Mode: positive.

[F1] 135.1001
75.0303 0.08
87.0268 0.07
116.9632 0.05
117.0908 1.00 <C6H13O2+ (H2O lost)>
135.1019 0.23 <C6H15O3+ (precursor)>
Result: Ion C6H15O3+, likely [M+H]+ of C6H14O3; structure open. Likely class: Organooxygen compounds. A better scan would help confirm this. Elutes at 53 s.

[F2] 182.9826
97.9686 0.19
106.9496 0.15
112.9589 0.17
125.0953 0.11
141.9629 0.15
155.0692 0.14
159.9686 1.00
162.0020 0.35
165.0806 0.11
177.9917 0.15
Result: Likely inorganic or metal-containing ion. A better scan would help confirm this. Elutes at 74 s.

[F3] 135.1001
117.0905 1.00 <C6H13O2+ (H2O lost)>
118.0934 0.23
118.2902 0.04
135.1001 0.92 <C6H15O3+ (precursor)>
Result: Ion C6H15O3+, likely [M+H]+ of C6H14O3; structure open. A better scan would help confirm this. Elutes at 51 s.

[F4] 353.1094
191.0591 0.05 <C13H7N2+>
219.0522 0.22
234.0943 0.06 <C16H12NO+>
237.0630 0.10
264.0880 0.11 <C13H14NO5+ (C6H3N lost)>
307.1046 1.00 <C18H15N2O3+ (CH2O2 lost)>
308.1077 0.05
309.1171 0.05
310.0500 0.06
353.1076 0.05
Result: Best ion formula, uncertain: C19H17N2O5+. A better scan would help confirm this. Elutes at 82 s.

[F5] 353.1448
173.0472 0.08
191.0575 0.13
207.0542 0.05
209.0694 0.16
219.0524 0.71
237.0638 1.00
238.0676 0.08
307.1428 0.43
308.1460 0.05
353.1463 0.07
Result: Candidate ion formulas, none certain: C15H21N4O6+ 0.15. Elutes at 49 s.

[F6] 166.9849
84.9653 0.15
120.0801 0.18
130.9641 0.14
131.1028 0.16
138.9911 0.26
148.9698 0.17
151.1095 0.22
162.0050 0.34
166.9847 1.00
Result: Likely inorganic or metal-containing ion. A better scan would help confirm this. Elutes at 81 s.

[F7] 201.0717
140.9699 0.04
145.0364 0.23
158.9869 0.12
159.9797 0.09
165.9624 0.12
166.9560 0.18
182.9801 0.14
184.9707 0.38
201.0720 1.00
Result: Likely inorganic or metal-containing ion. A better scan would help confirm this. Elutes at 69 s.

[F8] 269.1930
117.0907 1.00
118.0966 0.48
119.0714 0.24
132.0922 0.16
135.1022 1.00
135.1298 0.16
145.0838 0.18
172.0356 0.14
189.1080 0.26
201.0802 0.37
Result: Best ion formula, uncertain: C12H29O6+. A better scan would help confirm this. Elutes at 56 s.

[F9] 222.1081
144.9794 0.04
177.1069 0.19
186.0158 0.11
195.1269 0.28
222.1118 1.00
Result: The ion is C10H17NNaO3+. This ion alone may not settle the call. Elutes at 123 s.

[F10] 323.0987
192.9810 0.08
207.0528 0.12 <C11H8N2NaO+>
207.1470 0.10
233.0689 0.20
251.0775 0.08 <C13H12N2NaO2+ (C3H4O2 lost)>
277.0941 1.00 <C15H14N2NaO2+ (CH2O2 lost)>
278.1020 0.16
295.1081 0.19 <C15H16N2NaO3+ (CO lost)>
308.9176 0.10
323.0977 0.12 <C16H16N2NaO4+ (precursor)>
Result: Best ion formula, uncertain: C16H16N2NaO4+. Elutes at 92 s.

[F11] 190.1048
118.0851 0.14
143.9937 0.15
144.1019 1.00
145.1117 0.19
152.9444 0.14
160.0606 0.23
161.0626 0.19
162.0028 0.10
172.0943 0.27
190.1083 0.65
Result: Precursor loses H2O to 172.0943. Small ions: 118.0851 C5H12NO2+. Elutes at 123 s.

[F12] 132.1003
86.0966 1.00 <C5H12N+ (CH2O2 lost)>
103.0943 0.22
132.1021 0.25 <C6H14NO2+ (precursor)>
Result: Ion C6H14NO2+, likely [M+H]+ of C6H13NO2; structure open. A better scan would help confirm this. Elutes at 107 s.
Structure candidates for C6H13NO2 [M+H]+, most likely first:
  Isoleucine, CCC(C)C(N)C(=O)O, p=24%
  Leucine, CC(C)CC(N)C(=O)O, p=4%
  CCOC(=O)CC(C)N, p=3%
  none of these, p=69%

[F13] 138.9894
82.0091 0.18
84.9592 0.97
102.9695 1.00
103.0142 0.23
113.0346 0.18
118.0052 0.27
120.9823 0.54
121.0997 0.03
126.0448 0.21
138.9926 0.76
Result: Likely inorganic or metal-containing ion. Elutes at 89 s.

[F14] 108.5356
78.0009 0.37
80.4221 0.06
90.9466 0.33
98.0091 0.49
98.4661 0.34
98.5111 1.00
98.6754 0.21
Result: Likely inorganic or metal-containing ion. A better scan would help confirm this. Elutes at 117 s.

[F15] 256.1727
89.0586 0.12 <C4H9O2+ (*CCOCCO)>
133.0867 0.16 <C6H13O3+ (*CCOCCOCCO)>
177.1093 0.05
236.9478 0.03
239.1469 1.00 <C10H23O6+ (NH3 lost)>
240.1509 0.08
Result: [M+NH4]+ of C10H22O6, probably pentaethylene glycol, OCCOCCOCCOCCOCCO. A better scan would help confirm this. Elutes at 86 s.
Structure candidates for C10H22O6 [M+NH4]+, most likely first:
  pentaethylene glycol, OCCOCCOCCOCCOCCO, p=75%
  none of these, p=25%

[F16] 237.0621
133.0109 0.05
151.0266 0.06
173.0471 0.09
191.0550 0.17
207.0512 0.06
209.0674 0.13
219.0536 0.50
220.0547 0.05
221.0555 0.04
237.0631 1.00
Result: Likely metal adduct ion. Elutes at 51 s.

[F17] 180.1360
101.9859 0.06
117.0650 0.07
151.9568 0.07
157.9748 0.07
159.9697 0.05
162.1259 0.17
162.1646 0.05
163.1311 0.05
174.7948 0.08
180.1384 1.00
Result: Best ion formula, uncertain: C9H19NNaO+. This ion alone may not settle the call. Elutes at 77 s.

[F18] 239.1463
89.0596 0.24 <C4H9O2+ (*CCOCCO)>
89.0843 0.01
107.0705 0.01
133.0849 0.42 <C6H13O3+ (*CCOCCOCCO)>
134.0891 0.03
151.0960 0.04 <C6H15O4+ (*OCCOCCOCCO)>
177.1122 0.13 <C8H17O4+ (*CCOCCOCCOCCO)>
195.1202 0.05
220.0595 0.01
239.1479 1.00 <C10H23O6+ (precursor)>
Result: [M+H]+ of C10H22O6, probably pentaethylene glycol, OCCOCCOCCOCCOCCO. Likely class: Organooxygen compounds. Elutes at 107 s.
Structure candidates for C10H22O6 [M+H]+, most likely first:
  pentaethylene glycol, OCCOCCOCCOCCOCCO, p=87%
  none of these, p=13%

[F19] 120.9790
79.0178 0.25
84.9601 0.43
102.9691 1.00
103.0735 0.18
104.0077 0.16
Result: Likely inorganic or metal-containing ion. A better scan would help confirm this. Elutes at 115 s.

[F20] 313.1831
89.0601 0.15 <C4H9O2+>
101.0596 0.15 <C5H9O2+>
133.0853 0.34 <C6H13O3+>
145.0869 0.17 <C7H13O3+>
151.1005 0.12
189.1086 0.14
207.1182 0.07
251.1544 0.09
269.1556 0.14
313.1847 1.00 <C13H29O8+ (precursor)>
Result: Ion C13H29O8+, likely [M+H]+ of C13H28O8; structure open. A better scan would help confirm this. Elutes at 121 s.

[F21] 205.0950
146.0602 0.10 <C9H8NO+ (C2H5NO lost)>
154.0736 0.03
159.0909 0.07 <C10H11N2+ tryptophan immonium>
188.0703 1.00 <C11H10NO2+ (NH3 lost)>
189.0739 0.14
205.0964 0.22 <C11H13N2O2+ (precursor)>
Result: [M+H]+ of C11H12N2O2, probably Tryptophan, NC(Cc1c[nH]c2ccccc12)C(=O)O. Likely class: Indoles and derivatives. Elutes at 66 s.
Structure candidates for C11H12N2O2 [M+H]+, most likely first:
  Tryptophan, NC(Cc1c[nH]c2ccccc12)C(=O)O, p=82%
  none of these, p=18%

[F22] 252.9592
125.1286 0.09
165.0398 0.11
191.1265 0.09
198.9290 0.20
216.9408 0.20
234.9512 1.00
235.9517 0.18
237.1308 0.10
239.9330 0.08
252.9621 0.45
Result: Likely inorganic or metal-containing ion. A better scan would help confirm this. Elutes at 70 s.

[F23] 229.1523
86.9573 0.09
95.0840 0.29 <C7H11+>
116.0701 0.70 <C5H10NO2+>
118.0844 0.14
163.9449 0.15
176.0289 0.13
182.9857 0.12
191.9977 0.15
212.1233 0.15
229.1520 1.00
Result: Ion C11H21N2O3+, likely [M+H]+ of C11H20N2O3; structure open. Likely class: Carboxylic acids and derivatives. A better scan would help confirm this. Elutes at 92 s.
Structure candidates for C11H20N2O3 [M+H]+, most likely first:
  H-Ile-Pro-OH, CCC(C)C(N)C(=O)N1CCCC1C(=O)O, p=17%
  Leucylproline, CC(C)CC(N)C(=O)N1CCCC1C(=O)O, p=9%
  none of these, p=74%

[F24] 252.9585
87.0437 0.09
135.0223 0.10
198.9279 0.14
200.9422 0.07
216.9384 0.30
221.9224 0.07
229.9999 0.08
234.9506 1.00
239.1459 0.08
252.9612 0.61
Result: Likely inorganic or metal-containing ion. Elutes at 103 s.

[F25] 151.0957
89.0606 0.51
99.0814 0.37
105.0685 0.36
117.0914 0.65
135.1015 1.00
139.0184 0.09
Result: The ion is C6H15O4+. A better scan would help confirm this. Elutes at 82 s.

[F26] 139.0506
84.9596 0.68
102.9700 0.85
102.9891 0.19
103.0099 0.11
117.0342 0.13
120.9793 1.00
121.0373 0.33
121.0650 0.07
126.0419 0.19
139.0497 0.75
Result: Likely inorganic or metal-containing ion. Elutes at 108 s.

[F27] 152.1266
87.0271 0.05
96.0306 0.04
105.0378 0.05
117.0914 0.62 <C6H13O2+ (H2O + NH3 lost)>
118.0944 0.04
125.0604 0.07
133.0161 0.04
135.1008 1.00 <C6H15O3+ (NH3 lost)>
136.1022 0.08
152.1262 0.16
Result: Ion C6H18NO3+, likely [M+NH4]+ of C6H14O3; structure open. Likely class: Organooxygen compounds. Elutes at 52 s.
Structure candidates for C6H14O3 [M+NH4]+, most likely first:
  1,1'-oxydi-2-propanol, CC(O)COCC(C)O, p=17%
  poly(propylene glycol) macromolecule, CC(O)COC(C)CO, p=12%
  3-(3-hydroxypropoxy)propan-1-ol, OCCCOCCCO, p=7%
  none of these, p=64%

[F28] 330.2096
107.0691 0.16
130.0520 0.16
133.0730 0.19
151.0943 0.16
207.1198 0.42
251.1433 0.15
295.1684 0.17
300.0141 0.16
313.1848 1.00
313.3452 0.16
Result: Precursor loses NH3 to 313.1848. Small ions: 107.0691 C4H11O3+. Elutes at 112 s.

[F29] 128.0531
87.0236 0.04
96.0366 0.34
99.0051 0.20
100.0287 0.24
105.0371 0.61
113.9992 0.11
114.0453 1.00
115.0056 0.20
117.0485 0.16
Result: Best ion formula, uncertain: C6H10NS+. A better scan would help confirm this. Much of the strong signal is not assigned to this ion. Elutes at 52 s.

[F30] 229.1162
86.0984 0.51 <C5H12N+>
116.0700 0.89 <C5H10NO2+>
118.0871 0.32 <C5H12NO2+>
148.0879 0.11
183.1116 0.65 <C9H15N2O2+ (CH2O2 lost)>
211.1047 0.13
218.0406 0.15
229.1157 1.00
Result: [M+H]+ of C10H16N2O4; a weak lead is Pyroglutamylvaline, CC(C)C(NC(=O)C1CCC(=O)N1)C(=O)O or something close to it. Likely class: Carboxylic acids and derivatives. Elutes at 89 s.
Structure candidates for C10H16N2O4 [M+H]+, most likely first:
  Pyroglutamylvaline, CC(C)C(NC(=O)C1CCC(=O)N1)C(=O)O, p=40%
  none of these, p=60%

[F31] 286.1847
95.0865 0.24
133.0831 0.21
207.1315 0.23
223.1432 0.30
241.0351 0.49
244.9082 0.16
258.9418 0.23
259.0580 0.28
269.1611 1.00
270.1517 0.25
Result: Best ion formula, uncertain: C11H28NO7+. A better scan would help confirm this. Elutes at 66 s.

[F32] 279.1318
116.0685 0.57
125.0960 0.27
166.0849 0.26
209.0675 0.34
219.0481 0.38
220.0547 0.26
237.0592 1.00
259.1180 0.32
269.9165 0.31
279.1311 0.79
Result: Best ion formula, uncertain: C14H19N2O4+. A better scan would help confirm this. Much of the strong signal is not assigned to this ion. Elutes at 73 s.

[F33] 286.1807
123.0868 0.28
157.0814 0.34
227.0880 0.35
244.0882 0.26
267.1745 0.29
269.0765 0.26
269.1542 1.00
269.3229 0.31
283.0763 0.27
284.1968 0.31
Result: Best ion formula, uncertain: C18H24NO2+. A better scan would help confirm this. Much of the strong signal is not assigned to this ion. Elutes at 72 s.

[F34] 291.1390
157.0821 1.00 <C6H14NaO3+>
158.0875 0.08
291.1407 0.77 <C11H24NaO7+ (precursor)>
Result: Best ion formula, uncertain: C11H24NaO7+. This ion alone may not settle the call. Elutes at 47 s.

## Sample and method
Organism: Homo sapiens
Acquired on: maXis
Extract: ethanol-water 1:1
Material: facial skin swab
Clinical group: healthy
Method: C18 reverse phase, ESI positive, maXis
Project: Shiseido skin samples
MassIVE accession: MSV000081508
